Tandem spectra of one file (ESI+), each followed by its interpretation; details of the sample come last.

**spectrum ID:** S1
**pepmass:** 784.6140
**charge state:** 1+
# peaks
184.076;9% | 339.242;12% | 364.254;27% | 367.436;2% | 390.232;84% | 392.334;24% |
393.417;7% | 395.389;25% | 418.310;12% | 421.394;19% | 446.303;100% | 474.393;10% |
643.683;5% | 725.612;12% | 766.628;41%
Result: Best ion formula, uncertain: C45H87NO7P+. It comes off at 63.5 min.

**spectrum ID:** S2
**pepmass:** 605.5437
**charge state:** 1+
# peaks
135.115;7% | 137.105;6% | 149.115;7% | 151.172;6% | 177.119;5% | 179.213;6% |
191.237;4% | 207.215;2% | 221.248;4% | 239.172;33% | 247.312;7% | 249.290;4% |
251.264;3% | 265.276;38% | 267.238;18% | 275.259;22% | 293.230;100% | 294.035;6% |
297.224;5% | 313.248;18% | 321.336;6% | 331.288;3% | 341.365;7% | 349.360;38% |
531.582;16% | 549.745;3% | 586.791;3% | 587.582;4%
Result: Ion formula C39H73O4+; adduct and structure open. This scan alone may not settle the call. It comes off at 63.5 min.

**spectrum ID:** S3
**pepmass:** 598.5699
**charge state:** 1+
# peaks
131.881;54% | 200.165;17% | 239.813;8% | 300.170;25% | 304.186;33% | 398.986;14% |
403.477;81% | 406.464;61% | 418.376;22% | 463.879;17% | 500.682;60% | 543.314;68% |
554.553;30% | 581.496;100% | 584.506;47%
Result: Best ion formula, uncertain: C37H76NO4+. This scan alone may not settle the call. It comes off at 63.6 min.

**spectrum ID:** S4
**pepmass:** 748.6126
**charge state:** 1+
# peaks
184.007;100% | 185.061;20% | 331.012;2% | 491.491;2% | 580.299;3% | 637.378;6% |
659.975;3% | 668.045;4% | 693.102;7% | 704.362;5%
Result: Best ion formula, uncertain: C42H87NO7P+. This scan alone may not settle the call. It comes off at 63.7 min.

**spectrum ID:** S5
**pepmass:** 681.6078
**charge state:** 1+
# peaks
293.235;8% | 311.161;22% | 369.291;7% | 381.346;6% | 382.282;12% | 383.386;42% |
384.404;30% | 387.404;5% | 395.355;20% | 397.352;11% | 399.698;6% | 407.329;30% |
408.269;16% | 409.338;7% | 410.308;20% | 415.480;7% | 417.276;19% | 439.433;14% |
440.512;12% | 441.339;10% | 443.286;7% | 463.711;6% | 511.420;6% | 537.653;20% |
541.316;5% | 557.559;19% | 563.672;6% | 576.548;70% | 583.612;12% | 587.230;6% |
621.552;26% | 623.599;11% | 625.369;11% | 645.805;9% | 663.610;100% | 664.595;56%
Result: Best ion formula, uncertain: C44H82NaO3+. This ion alone may not settle the call. It comes off at 63.8 min.

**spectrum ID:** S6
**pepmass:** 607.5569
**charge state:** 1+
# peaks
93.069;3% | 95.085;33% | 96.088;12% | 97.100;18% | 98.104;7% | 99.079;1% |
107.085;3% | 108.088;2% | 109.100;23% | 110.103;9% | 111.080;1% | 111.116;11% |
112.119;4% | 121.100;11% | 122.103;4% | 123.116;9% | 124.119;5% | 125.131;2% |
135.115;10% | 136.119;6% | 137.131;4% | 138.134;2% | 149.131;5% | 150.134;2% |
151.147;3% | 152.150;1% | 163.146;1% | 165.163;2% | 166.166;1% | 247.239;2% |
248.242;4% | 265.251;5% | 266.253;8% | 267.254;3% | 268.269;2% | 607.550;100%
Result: Fragments with one fitting formula: 151.147 C11H19+, 149.131 C11H17+, 137.131 C10H17+, 135.115 C10H15+, 125.131 C9H17+, 123.116 C9H15+, 121.100 C9H13+, 111.116 C8H15+, 109.100 C8H13+, 107.085 C8H11+, 97.100 C7H13+, 95.085 C7H11+, 93.069 C7H9+. It comes off at 63.8 min.

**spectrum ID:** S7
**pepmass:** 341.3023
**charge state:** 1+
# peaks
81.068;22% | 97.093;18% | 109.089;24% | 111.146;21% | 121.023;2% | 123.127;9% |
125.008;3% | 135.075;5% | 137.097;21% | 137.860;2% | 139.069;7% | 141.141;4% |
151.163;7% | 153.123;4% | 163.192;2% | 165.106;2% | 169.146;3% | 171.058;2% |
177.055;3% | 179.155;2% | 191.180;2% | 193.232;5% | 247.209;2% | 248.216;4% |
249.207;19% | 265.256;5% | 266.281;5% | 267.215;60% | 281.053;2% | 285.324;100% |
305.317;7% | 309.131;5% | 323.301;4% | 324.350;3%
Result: Ion formula C21H41O3+; adduct and structure open. This scan alone may not settle the call. Some main peaks are unassigned, so the spectrum may be mixed. It comes off at 63.8 min.

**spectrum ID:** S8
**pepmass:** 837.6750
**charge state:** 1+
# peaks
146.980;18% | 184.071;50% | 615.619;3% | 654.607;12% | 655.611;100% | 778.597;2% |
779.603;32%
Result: Ion formula C47H95N2NaO6P+; adduct and structure open. Confidence 0.96. It comes off at 64.2 min.
Peaks: 146.980 C2H5NaO4P+

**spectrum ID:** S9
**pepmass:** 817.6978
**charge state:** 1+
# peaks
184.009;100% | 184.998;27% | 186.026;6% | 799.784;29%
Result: Best ion formula, uncertain: C47H96N2O6P+. What was isolated is the M+2 isotope of that ion. It comes off at 64.3 min.

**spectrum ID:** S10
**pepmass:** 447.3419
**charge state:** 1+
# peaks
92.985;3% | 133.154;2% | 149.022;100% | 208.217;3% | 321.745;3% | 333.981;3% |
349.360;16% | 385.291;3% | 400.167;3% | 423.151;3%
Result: Candidate ion formulas, none certain: C28H47O4+, score 0.31. It comes off at 64.3 min.

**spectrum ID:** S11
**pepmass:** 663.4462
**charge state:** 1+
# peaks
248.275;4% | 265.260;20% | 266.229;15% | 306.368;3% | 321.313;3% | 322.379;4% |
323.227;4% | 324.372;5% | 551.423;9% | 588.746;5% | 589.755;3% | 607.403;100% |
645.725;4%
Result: Best ion formula, uncertain: C42H64O4P+. This scan alone may not settle the call. It comes off at 64.3 min.

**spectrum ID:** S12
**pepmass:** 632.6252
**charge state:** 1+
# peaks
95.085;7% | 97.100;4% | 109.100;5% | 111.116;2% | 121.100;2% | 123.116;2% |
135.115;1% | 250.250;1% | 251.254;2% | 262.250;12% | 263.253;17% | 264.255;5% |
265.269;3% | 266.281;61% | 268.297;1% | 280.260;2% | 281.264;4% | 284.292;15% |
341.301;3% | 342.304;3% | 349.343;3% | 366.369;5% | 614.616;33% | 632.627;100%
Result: Fragments with one fitting formula: 109.100 C8H13+, 97.100 C7H13+, 95.085 C7H11+. It comes off at 64.4 min.

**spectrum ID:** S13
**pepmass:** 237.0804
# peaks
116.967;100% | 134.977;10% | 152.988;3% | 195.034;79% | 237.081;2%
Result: Probably not a sample metabolite as such: calcium adduct ion, CaC8H21O3S+. Confidence 0.93. It comes off at 64.4 min.

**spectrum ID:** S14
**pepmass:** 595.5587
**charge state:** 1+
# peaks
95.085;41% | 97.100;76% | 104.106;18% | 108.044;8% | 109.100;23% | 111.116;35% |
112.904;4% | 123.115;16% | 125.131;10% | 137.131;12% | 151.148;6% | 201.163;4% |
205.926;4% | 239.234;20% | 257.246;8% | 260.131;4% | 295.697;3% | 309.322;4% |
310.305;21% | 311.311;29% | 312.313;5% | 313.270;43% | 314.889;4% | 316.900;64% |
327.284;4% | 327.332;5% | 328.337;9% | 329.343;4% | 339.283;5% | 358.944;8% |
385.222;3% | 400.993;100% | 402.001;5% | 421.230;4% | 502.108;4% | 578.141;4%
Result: Best ion formula, uncertain: C38H75O4+. Likely class: Glycerolipids. Confidence 0.73. It comes off at 64.6 min.
Peaks: 95.085 C7H11+; 97.100 C7H13+; 109.100 C8H13+; 111.116 C8H15+; 123.115 C9H15+; 125.131 C9H17+; 137.131 C10H17+; 239.234 C16H31O+; 313.270 C19H37O3+

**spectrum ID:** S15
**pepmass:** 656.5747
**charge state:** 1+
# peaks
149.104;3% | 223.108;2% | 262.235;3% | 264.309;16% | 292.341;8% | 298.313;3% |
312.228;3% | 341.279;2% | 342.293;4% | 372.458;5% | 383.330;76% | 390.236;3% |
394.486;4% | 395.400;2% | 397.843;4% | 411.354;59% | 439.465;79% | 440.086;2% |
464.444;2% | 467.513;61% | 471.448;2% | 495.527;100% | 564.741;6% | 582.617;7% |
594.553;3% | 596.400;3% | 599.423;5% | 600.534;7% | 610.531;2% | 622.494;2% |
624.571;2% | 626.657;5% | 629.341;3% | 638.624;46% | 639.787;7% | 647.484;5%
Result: Ion formula C39H78NO6+; adduct and structure open. This scan alone may not settle the call. It comes off at 64.6 min.

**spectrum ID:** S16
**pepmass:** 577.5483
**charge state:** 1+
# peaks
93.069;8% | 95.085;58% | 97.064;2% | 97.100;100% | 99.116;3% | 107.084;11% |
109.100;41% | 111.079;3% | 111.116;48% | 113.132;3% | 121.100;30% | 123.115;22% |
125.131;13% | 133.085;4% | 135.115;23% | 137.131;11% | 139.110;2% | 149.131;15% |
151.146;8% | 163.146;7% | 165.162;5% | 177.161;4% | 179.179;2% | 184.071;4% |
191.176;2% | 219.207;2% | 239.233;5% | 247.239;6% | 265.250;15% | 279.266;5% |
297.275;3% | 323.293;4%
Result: Best ion formula, uncertain: C38H73O3+. This ion alone may not settle the call. Confidence 0.60. It comes off at 64.6 min.
Peaks: 93.069 C7H9+; 95.085 C7H11+; 97.100 C7H13+; 107.084 C8H11+; 109.100 C8H13+; 111.116 C8H15+; 121.100 C9H13+; 123.115 C9H15+; 125.131 C9H17+; 135.115 C10H15+; 137.131 C10H17+; 149.131 C11H17+; 151.146 C11H19+; 163.146 C12H19+; 165.162 C12H21+; 247.239 C18H31+; 265.250 C18H33O+; 279.266 C19H35O+

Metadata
Organism or sample type: Homo sapiens
Acquired on: LTQ Orbitrap Velos
Preparation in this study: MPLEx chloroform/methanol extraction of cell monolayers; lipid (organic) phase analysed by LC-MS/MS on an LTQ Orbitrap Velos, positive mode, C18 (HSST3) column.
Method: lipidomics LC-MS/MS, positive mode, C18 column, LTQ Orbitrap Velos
Strain: Calu-3
Time: 24 h
Treatment: pandemic H1N1 influenza virus (Cal04)
Extract: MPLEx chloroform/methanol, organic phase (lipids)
Material: cultured lung cells, lipid extract
Project: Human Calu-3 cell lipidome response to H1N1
